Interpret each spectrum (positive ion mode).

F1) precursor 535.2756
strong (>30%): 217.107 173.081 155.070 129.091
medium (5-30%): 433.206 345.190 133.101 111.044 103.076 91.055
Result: Ranked ion formulas (unconfirmed): C25H43O12+ (score 0.22, explains 93%). RT = 305 s

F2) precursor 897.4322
strong (>30%): 187.096 [C9H15O4+] 155.070
medium (5-30%): 433.206 217.107 [C10H17O5+] 173.081 [C8H13O4+] 161.081 [C7H13O4+] 156.073 129.055 [C6H9O3+] 111.044 [C6H7O2+] 83.050 [C5H7O+]
Result: Ion formula probably C41H69O21+. This ion alone may not settle the call. RT = 314 s

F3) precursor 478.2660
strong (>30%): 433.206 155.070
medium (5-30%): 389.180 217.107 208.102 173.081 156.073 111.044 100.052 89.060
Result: Mass differences fit C2H7N to 433.206. By mass alone: 89.060 C4H9O2+. RT = 305 s

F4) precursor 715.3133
strong (>30%): 715.314 [C32H52NaO16+ (precursor)]
medium (5-30%): 217.107 173.081 155.070
weak (<5%): 220.080 219.080 156.074 111.046 [C6H7O2+] 103.077 [C5H11O2+] 89.060 [C4H9O2+]
Result: C32H52NaO16+; most likely C32H52O16 as [M+Na]+. No structure assigned. This ion alone may not settle the call. RT = 307 s

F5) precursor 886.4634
strong (>30%): 217.107 [C10H17O5+] 173.081 [C8H13O4+] 155.070
medium (5-30%): 433.206 389.180 261.133 [C12H21O6+] 156.073 111.044 [C6H7O2+] 89.060 [C4H9O2+] 83.050 [C5H7O+]
Result: Ion formula probably C40H72NO20+. RT = 303 s

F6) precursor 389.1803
strong (>30%): 155.070
medium (5-30%): 389.180 [C18H29O9+ (precursor)] 329.159 [C16H25O7+ (C2H4O2 lost)] 217.107 [C10H17O5+] 173.081 [C8H13O4+] 156.073 149.023 [C8H5O3+] 113.060 [C6H9O2+] 111.044 [C6H7O2+] 83.050 [C5H7O+]
Result: Tentatively 1,4,7,14,17-pentaoxacyclotricosane-8,13,18,23-tetrone, O=C1CCCCC(=O)OCCOC(=O)CCCCC(=O)OCCOCCO1 (C18H28O9, [M+H]+). RT = 307 s.
Structure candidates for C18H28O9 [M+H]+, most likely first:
65% 1,4,7,14,17-pentaoxacyclotricosane-8,13,18,23-tetrone, O=C1CCCCC(=O)OCCOC(=O)CCCCC(=O)OCCOCCO1
35% none of these

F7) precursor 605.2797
strong (>30%): 217.107 [C10H17O5+] 173.081 [C8H13O4+] 155.070
medium (5-30%): 605.280 [C28H45O14+ (precursor)] 389.180 [C18H29O9+] 156.073 149.071 129.055 [C6H9O3+] 111.044 [C6H7O2+] 83.050 [C5H7O+]
Result: C28H45O14+; most likely C28H44O14 as [M+H]+. No structure assigned. RT = 304 s

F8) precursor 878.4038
strong (>30%): 259.108 [C14H15N2O3+] 219.076 [C11H11N2O3+] 217.107 193.097 [C10H13N2O2+] 155.070 149.071 [C8H9N2O+]
medium (5-30%): 861.375 [C41H57N4O16+ (NH3 lost)] 365.170 173.081 [C8H13O4+] 111.044 [C6H7O2+]
Result: Ion formula probably C41H60N5O16+. RT = 308 s

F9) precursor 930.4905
strong (>30%): 173.081 [C8H13O4+] 155.070
medium (5-30%): 433.207 261.133 [C12H21O6+] 217.107 [C10H17O5+] 156.074 137.060 [C8H9O2+] 133.086 111.044 [C6H7O2+] 89.060 [C4H9O2+]
Result: Ion formula probably C42H76NO21+. RT = 303 s

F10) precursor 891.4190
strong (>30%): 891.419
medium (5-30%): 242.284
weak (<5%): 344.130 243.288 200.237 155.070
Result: Ion formula probably C40H68NaO20+. This ion alone may not settle the call. RT = 298 s

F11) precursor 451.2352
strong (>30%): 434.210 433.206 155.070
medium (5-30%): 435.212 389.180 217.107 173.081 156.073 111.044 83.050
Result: C20H36NO10+; most likely C20H32O10 as [M+NH4]+. No structure assigned. What was isolated is the M+1 isotope of that ion. RT = 315 s

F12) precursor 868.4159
strong (>30%): 217.107 [C10H17O5+] 173.081 [C8H13O4+] 155.070 111.044 [C6H7O2+]
medium (5-30%): 433.207 401.180 389.180 185.081 [C9H13O4+] 129.055 [C6H9O3+] 83.050 [C5H7O+]
Result: Ion formula probably C39H66NO20+. RT = 303 s

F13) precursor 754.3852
strong (>30%): 155.070
medium (5-30%): 693.332 [C32H53O16+ (C2H7NO lost)] 649.305 [C30H49O15+] 433.206 [C20H33O10+] 261.133 [C12H21O6+] 217.107 [C10H17O5+] 173.081 [C8H13O4+] 156.073 111.044 [C6H7O2+] 83.050 [C5H7O+]
Result: C34H60NO17+; most likely C34H56O17 as [M+NH4]+. No structure assigned. RT = 309 s

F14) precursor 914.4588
strong (>30%): 187.096 [C9H15O4+] 155.070
medium (5-30%): 649.305 [C30H49O15+] 433.206 403.196 217.107 [C10H17O5+] 173.081 [C8H13O4+] 161.081 [C7H13O4+] 143.070 [C7H11O3+] 111.044 [C6H7O2+]
Result: C41H72NO21+; most likely C41H68O21 as [M+NH4]+. No structure assigned. RT = 316 s

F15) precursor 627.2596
strong (>30%): 627.262 [C28H44NaO14+ (precursor)]
medium (5-30%): 173.081 155.070
weak (<5%): 219.077 217.110 208.102 149.071 111.044 [C6H7O2+] 103.077 [C5H11O2+] 89.061 [C4H9O2+]
Result: Ion formula probably C28H44NaO14+. This ion alone may not settle the call. RT = 318 s

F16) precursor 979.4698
strong (>30%): 979.471 [C44H76NaO22+ (precursor)]
weak (<5%): 217.110 [C10H17O5+] 173.083 [C8H13O4+] 156.076 155.072 111.045 [C6H7O2+] 89.061 [C4H9O2+]
Result: Ion formula probably C44H76NaO22+. This ion alone may not settle the call. RT = 300 s

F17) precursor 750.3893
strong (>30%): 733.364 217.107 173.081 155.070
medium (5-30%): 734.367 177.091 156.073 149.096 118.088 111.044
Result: Mass differences fit NH3 to 733.364. By mass alone: 118.088 C5H12NO2+. Ranked ion formulas (unconfirmed): C35H60NO16+ (score 0.47, explains 96%); C42H56NO11+ (score 0.12, explains 96%); C48H52N3O5+ (score 0.10, explains 96%). RT = 318 s

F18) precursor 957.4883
strong (>30%): 173.081 [C8H13O4+] 155.070
medium (5-30%): 261.133 [C12H21O6+] 217.107 [C10H17O5+] 156.073 137.060 [C8H9O2+] 133.086 111.044 [C6H7O2+] 89.060 [C4H9O2+] 83.050 [C5H7O+]
Result: Ion formula probably C44H77O22+. This ion alone may not settle the call. RT = 299 s

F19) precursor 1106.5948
strong (>30%): 173.081 [C8H13O4+] 155.070
medium (5-30%): 261.133 [C12H21O6+] 217.107 [C10H17O5+] 199.096 [C10H15O4+] 156.073 137.060 [C8H9O2+] 133.086 111.044 [C6H7O2+] 89.060 [C4H9O2+]
Result: C50H92NO25+; most likely C50H88O25 as [M+NH4]+. No structure assigned. RT = 302 s

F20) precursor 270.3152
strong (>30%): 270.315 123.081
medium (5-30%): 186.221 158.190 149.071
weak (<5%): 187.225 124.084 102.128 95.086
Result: Ion formula C18H40N+; adduct and structure open. RT = 318 s

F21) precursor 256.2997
strong (>30%): 256.299 [C17H38N+ (precursor)]
medium (5-30%): 144.175 [C9H22N+]
weak (<5%): 145.178
Result: Ion formula C17H38N+; adduct and structure open. RT = 307 s

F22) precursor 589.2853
strong (>30%): 217.107 [C10H17O5+] 173.081 [C8H13O4+] 155.070 111.044 [C6H7O2+]
medium (5-30%): 589.285 [C28H45O13+ (precursor)] 389.180 [C18H29O9+] 156.073 129.055 [C6H9O3+] 101.060 [C5H9O2+] 83.050 [C5H7O+]
Result: Ion formula probably C28H45O13+. RT = 320 s

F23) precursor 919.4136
strong (>30%): 919.413 [C41H68NaO21+ (precursor)]
weak (<5%): 831.361 689.296 [C30H50NaO16+] 685.317 [C26H53O20+] 615.263 543.242 473.201 399.163 155.072
Result: C41H68NaO21+; most likely C41H68O21 as [M+Na]+. No structure assigned. This ion alone may not settle the call. RT = 314 s

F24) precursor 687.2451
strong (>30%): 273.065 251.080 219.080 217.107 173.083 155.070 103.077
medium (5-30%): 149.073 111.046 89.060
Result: By mass alone: 89.060 C4H9O2+. Ranked ion formulas (unconfirmed): C26H43N2O19+ (score 0.16, explains 100%). RT = 306 s

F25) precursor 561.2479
strong (>30%): 217.107 173.081 155.070
medium (5-30%): 208.102 156.073 130.159 129.055 [C6H9O3+] 111.044 [C6H7O2+] 89.060 [C4H9O2+] 83.050 [C5H7O+]
Result: Ion formula probably C24H42NaO13+. This ion alone may not settle the call. RT = 309 s

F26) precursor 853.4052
strong (>30%): 187.096 [C9H15O4+] 155.070
medium (5-30%): 433.206 403.195 389.180 261.133 [C12H21O6+] 217.107 [C10H17O5+] 173.081 [C8H13O4+] 156.074 111.044 [C6H7O2+]
Result: Ion formula probably C39H65O20+. RT = 314 s.
Structure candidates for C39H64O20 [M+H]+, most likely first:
11% COC(=O)CCCCC(=O)OCCOCCOC(=O)CCCCC(=O)OCCOCCOC(=O)CCCCC(=O)OCCOCCOC(=O)CCCCC(=O)OCCO (in silico)
89% none of these

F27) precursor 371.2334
strong (>30%): 315.171 [C18H23N2O3+ (C4H8 lost)] 193.097 [C10H13N2O2+] 192.077 123.081 [C8H11O+]
medium (5-30%): 371.233 [C22H31N2O3+ (precursor)] 316.174 314.150 175.086 [C10H11N2O+] 155.070 124.084
Result: C22H31N2O3+; most likely C22H30N2O3 as [M+H]+. No structure assigned. This scan alone may not settle the call. RT = 309 s

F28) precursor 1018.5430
strong (>30%): 173.081 [C8H13O4+] 155.070
medium (5-30%): 261.133 [C12H21O6+] 217.107 [C10H17O5+] 199.096 [C10H15O4+] 156.073 137.060 [C8H9O2+] 133.086 111.044 [C6H7O2+] 89.060 [C4H9O2+]
Result: Ion formula probably C46H84NO23+. RT = 299 s

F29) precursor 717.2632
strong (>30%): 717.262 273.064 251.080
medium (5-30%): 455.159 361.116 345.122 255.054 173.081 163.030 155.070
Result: Ranked ion formulas (unconfirmed): C38H41N2O12+ (score 0.10, explains 97%). RT = 320 s

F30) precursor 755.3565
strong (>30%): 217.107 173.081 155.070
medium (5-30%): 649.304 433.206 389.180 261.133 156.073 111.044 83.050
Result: Unassigned. RT = 315 s

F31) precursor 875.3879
strong (>30%): 875.394 [C39H64NaO20+ (precursor)]
medium (5-30%): 689.303 173.081 155.070
weak (<5%): 715.330 615.261 499.223 [C24H35O11+] 473.201 149.073 111.046 [C6H7O2+]
Result: C39H64NaO20+; most likely C39H64O20 as [M+Na]+. No structure assigned. This ion alone may not settle the call. RT = 317 s

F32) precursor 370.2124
strong (>30%): 192.076 [C9H10N3O2+] 123.080 [C8H11O+]
medium (5-30%): 314.149 [C17H20N3O3+ (C4H8 lost)] 297.123 [C17H17N2O3+ (C4H11N lost)] 268.263 193.080 149.071 [C8H9N2O+] 124.084
weak (<5%): 315.152 298.126
Result: C21H28N3O3+; most likely C21H27N3O3 as [M+H]+. No structure assigned. RT = 320 s

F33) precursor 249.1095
strong (>30%): 249.109 [C12H18NaO4+ (precursor)]
medium (5-30%): 193.064 175.053 155.070 111.044 [C6H7O2+] 81.070 [C6H9+]
weak (<5%): 173.083 129.056 [C6H9O3+] 115.076 [C6H11O2+] 79.055 [C6H7+]
Result: Ion formula probably C12H18NaO4+. This scan alone may not settle the call. RT = 317 s

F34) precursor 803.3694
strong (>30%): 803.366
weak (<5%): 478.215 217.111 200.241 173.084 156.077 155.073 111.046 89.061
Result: By mass alone: 111.046 C6H7O2+, 89.061 C4H9O2+. RT = 299 s

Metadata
Source: Homo sapiens
Mass spectrometer: Q Exactive
Preparation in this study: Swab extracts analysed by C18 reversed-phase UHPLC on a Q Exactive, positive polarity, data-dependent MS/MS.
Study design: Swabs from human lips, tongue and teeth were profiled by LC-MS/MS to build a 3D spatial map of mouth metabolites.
Method: C18 RP-UHPLC, Q Exactive, positive mode
Material: mouth swab
Project: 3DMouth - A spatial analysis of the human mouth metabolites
